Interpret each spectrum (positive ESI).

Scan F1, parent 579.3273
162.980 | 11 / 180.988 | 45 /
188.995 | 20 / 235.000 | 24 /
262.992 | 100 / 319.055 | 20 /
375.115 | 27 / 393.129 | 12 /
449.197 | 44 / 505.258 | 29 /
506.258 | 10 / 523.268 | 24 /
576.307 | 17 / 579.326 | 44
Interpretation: Best ion formula, uncertain: C28H52O10P+. This ion alone may not settle the call. Estimated probability 0.79. Retention 320 s.
Annotated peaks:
162.980 C4H4O5P+
180.988 C4H6O6P+
188.995 C6H6O5P+
262.992 C8H8O8P+
393.129 C16H26O9P+
505.258 C24H42O9P+
523.268 C24H44O10P+
579.326 C28H52O10P+ precursor

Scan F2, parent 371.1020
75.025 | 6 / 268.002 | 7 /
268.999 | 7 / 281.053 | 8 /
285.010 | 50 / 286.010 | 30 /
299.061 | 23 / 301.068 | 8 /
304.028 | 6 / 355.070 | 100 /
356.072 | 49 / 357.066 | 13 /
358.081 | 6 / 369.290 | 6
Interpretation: Reads as siloxane background ion. Estimated probability 0.95. Retention 326 s.

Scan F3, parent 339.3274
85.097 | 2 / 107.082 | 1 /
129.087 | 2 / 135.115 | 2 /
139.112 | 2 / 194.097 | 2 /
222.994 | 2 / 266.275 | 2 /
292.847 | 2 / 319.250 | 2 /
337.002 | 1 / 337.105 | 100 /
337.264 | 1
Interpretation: The ion is C22H43O2+. This scan alone may not settle the call. Some main peaks are unassigned, so the spectrum may be mixed. Retention 324 s.

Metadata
Source: Homo sapiens
Mass spectrometer: maXis
Study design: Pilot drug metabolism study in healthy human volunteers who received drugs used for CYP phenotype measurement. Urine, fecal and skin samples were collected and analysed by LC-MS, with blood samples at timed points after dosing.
Material: feces
Clinical group: healthy
Data set: DrugMetabolism
Accession: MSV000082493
